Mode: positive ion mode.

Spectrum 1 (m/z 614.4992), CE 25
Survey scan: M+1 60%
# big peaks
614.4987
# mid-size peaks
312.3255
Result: Ranked ion formulas (unconfirmed): C35H68NO7+ (92% of fragment height). If right, neutral C35H67NO7, [M+H]+. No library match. Eluted at 7.9 min.

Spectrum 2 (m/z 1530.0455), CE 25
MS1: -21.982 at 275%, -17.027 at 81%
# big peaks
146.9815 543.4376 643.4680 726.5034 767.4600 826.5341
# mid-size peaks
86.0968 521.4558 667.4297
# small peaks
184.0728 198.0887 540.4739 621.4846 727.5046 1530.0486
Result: Ion formula probably C84H152N2NaO16P2+. Another ion of the same compound would help confirm this. Much of the strong signal is not assigned to this ion. Eluted at 8.1 min.

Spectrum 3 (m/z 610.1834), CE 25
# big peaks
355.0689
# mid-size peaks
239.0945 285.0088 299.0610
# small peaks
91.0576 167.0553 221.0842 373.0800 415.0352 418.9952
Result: Likely siloxane background ion. Estimated probability 0.95. Eluted at 8.3 min.

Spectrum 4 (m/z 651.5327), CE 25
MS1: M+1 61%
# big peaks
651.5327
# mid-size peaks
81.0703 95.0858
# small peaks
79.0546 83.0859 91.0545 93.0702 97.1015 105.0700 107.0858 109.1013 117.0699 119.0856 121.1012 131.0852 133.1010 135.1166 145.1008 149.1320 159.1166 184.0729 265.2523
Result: Ranked ion formulas (unconfirmed): C43H71O4+ (100% of fragment height). Assuming C43H71O4+: main product ions: 265.2523 C18H33O+, 159.1166 C12H15+, 149.1320 C11H17+, 145.1008 C11H13+, 135.1166 C10H15+, 133.1010 C10H13+, 131.0852 C10H11+, 121.1012 C9H13+, 119.0856 C9H11+, 117.0699 C9H9+, 109.1013 C8H13+, 107.0858 C8H11+, 105.0700 C8H9+, 97.1015 C7H13+, 95.0858 C7H11+, 93.0702 C7H9+, 91.0545 C7H7+, 83.0859 C6H11+, 81.0703 C6H9+, 79.0546 C6H7+. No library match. Eluted at 8.3 min.

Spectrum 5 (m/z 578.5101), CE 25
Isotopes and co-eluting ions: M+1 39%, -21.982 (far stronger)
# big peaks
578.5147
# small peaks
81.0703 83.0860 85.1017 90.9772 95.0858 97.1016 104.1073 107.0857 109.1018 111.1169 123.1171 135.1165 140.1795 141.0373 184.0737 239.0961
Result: Low-mass fragments fit 135.1165 C10H15+, 123.1171 C9H15+, 111.1169 C8H15+, 109.1018 C8H13+, 107.0857 C8H11+, 104.1073 C5H14NO+, 97.1016 C7H13+, 95.0858 C7H11+, 85.1017 C6H13+, 83.0860 C6H11+, 81.0703 C6H9+. Commonly read as 104.1073 (choline), though other structures fit. Ranked ion formulas (unconfirmed): C34H69NNaO4+ (80% of fragment height). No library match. Eluted at 7.4 min.

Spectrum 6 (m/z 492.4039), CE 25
# big peaks
195.1220 236.2368 [C16H30N+] 264.2682 [C18H34N+]
# mid-size peaks
89.0599 133.0860 282.2787 [C18H36NO+] 288.9211 474.4655 492.4021 [C30H54NO4+ precursor]
# small peaks
85.1016 [C6H13+] 90.9770 102.1282 149.0227 [C8H5O3+] 177.1115 220.9341 224.2367 [C15H30N+] 252.2679 [C17H34N+] 254.2478 [C16H32NO+] 335.2788
Result: Ion formula probably C30H54NO4+. This spectrum alone may not be enough to confirm it. Estimated probability 0.53. The spectrum may be mixed. Eluted at 7.5 min.

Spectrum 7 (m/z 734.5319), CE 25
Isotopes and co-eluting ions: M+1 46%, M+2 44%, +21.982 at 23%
# big peaks
184.0729 [C5H15NO4P+]
Result: Ion C39H77NO9P+, likely [M+H]+ of C39H76NO9P; structure open. Likely class: Glycerophospholipids. Estimated probability 0.98. Eluted at 7.5 min.

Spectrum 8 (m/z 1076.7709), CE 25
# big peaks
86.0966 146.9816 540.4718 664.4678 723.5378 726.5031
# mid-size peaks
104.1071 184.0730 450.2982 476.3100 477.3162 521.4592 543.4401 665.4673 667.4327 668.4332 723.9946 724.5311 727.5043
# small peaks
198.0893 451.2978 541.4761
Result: Low-mass fragments fit 104.1071 C5H14NO+, 86.0966 C5H12N+. Commonly read as 104.1071 (choline), though other structures fit. No formula scored well. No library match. Eluted at 8.1 min.

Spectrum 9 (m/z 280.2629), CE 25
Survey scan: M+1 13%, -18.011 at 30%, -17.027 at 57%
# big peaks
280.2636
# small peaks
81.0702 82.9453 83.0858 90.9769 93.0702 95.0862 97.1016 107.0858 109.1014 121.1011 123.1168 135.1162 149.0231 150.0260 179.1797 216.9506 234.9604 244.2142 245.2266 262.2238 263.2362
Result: Ion formula C18H34NO+; adduct and structure open. This scan alone may not settle the call. Eluted at 7.5 min.

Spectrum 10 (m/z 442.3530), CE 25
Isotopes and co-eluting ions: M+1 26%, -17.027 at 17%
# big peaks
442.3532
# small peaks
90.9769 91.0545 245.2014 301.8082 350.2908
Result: Low-mass fragments fit 91.0545 C7H7+. Commonly read as 91.0545 (benzyl or tropylium), though other structures fit. Ranked ion formulas (unconfirmed): C25H48NO5+ (69% of fragment height). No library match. Eluted at 7.7 min.

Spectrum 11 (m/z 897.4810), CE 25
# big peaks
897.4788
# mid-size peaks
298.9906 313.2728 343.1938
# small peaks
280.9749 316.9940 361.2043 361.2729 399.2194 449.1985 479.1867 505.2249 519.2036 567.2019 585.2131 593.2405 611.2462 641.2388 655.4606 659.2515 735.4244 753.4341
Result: Ion formula probably C50H76KNaO8P+. Another ion of the same compound would help confirm this. Eluted at 8.2 min.

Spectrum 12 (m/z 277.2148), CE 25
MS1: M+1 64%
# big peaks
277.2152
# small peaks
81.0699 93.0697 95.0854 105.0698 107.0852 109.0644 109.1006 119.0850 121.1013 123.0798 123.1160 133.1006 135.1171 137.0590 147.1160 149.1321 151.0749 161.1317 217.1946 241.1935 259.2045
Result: Losses from the precursor: H2O to 259.2045, 2 H2O to 241.1935, C2H4O2 to 217.1946. Low-mass fragments fit 149.1321 C11H17+, 135.1171 C10H15+, 121.1013 C9H13+, 107.0852 C8H11+, 105.0698 C8H9+, 95.0854 C7H11+, 93.0697 C7H9+, 81.0699 C6H9+. No formula scored well. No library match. Eluted at 8.2 min.

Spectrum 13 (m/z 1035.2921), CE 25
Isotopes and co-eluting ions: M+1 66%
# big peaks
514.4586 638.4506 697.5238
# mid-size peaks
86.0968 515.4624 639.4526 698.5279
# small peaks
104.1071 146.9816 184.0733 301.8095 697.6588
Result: Low-mass fragments fit 104.1071 C5H14NO+, 86.0968 C5H12N+. No formula scored well. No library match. Eluted at 7.8 min.

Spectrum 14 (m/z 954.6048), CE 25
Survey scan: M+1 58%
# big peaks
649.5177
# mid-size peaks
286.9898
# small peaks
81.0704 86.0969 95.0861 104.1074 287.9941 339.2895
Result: Low-mass fragments fit 104.1074 C5H14NO+, 95.0861 C7H11+, 86.0969 C5H12N+. No formula scored well. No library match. Eluted at 8.0 min.

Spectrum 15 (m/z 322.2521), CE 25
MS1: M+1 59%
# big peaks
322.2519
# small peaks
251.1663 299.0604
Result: Likely siloxane background ion. Estimated probability 0.95. Eluted at 8.3 min.

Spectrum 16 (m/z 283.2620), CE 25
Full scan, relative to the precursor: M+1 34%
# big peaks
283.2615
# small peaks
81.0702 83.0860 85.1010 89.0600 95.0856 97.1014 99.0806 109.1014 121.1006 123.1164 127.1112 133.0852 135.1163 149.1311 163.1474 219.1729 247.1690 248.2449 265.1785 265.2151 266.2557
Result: Low-mass fragments fit 123.1164 C9H15+, 109.1014 C8H13+, 99.0806 C6H11O+, 97.1014 C7H13+, 95.0856 C7H11+, 89.0600 C4H9O2+, 85.1010 C6H13+, 83.0860 C6H11+, 81.0702 C6H9+. Commonly read as 89.0600 (polyethylene glycol unit), though other structures fit. No formula scored well. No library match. Eluted at 8.1 min.

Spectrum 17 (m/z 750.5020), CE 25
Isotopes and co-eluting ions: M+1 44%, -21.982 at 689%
# big peaks
146.9815 [C2H5NaO4P+] 184.0729 567.4369 [C35H60NaO4+] 691.4299 [C37H65NaO8P+ (C3H9N lost)] 750.5007 [C40H74NNaO8P+ precursor]
# mid-size peaks
86.0968 [C5H12N+] 545.4546 [C33H62NaO4+]
# small peaks
88.1126 [C5H14N+] 213.9290
Result: Ion C40H74NNaO8P+, likely [M+Na]+ of C40H74NO8P; structure open. Likely class: Glycerophospholipids. Estimated probability 0.79. Eluted at 7.5 min.

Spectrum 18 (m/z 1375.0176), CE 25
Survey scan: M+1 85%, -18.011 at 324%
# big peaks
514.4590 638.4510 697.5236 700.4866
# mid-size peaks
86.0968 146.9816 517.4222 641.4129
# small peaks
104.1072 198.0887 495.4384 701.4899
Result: Low-mass fragments fit 104.1072 C5H14NO+, 86.0968 C5H12N+. No formula scored well. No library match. Eluted at 7.9 min.

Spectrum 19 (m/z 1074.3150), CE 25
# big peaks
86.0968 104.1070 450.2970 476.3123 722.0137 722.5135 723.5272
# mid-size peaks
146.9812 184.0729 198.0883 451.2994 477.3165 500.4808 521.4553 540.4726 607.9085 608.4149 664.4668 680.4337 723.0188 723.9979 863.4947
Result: Low-mass fragments fit 104.1070 C5H14NO+, 86.0968 C5H12N+. Commonly read as 104.1070 (choline), though other structures fit. No formula scored well. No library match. Eluted at 8.1 min.

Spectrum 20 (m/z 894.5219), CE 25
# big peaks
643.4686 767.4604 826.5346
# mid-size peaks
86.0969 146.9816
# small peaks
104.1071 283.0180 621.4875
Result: Low-mass fragments fit 104.1071 C5H14NO+, 86.0969 C5H12N+. No formula scored well. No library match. Eluted at 8.0 min.

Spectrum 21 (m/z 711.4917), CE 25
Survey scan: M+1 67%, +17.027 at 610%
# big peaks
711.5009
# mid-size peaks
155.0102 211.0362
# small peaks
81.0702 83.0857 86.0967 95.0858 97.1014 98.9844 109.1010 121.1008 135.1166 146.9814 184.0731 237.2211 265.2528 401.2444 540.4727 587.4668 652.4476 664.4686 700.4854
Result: Low-mass fragments fit 135.1166 C10H15+, 121.1008 C9H13+, 109.1010 C8H13+, 97.1014 C7H13+, 95.0858 C7H11+, 86.0967 C5H12N+, 83.0857 C6H11+, 81.0702 C6H9+. No formula scored well. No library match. Eluted at 8.0 min.

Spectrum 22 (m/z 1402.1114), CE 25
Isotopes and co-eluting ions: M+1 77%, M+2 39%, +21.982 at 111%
# big peaks
184.0729 [C5H15NO4P+]
# small peaks
701.5648
Result: Likely the lipid SM 34:2;O2 (C39H77N2O6P, [2M+H]+). Another ion of the same compound would help confirm this. Estimated probability 0.87. Eluted at 8.0 min.

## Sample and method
Sample origin: Homo sapiens
Acquired on: ABI Sciex 6600 TripleTOF
Sample: material: Cultured cells; strain: PLC/PRF/5 (PLC) hepatocellular carcinoma cell line; genotype: wild type; chromatography: HILIC; ACQUITY UPLC BEH Amide (100 x 2.1mm,1.7um)
Dataset: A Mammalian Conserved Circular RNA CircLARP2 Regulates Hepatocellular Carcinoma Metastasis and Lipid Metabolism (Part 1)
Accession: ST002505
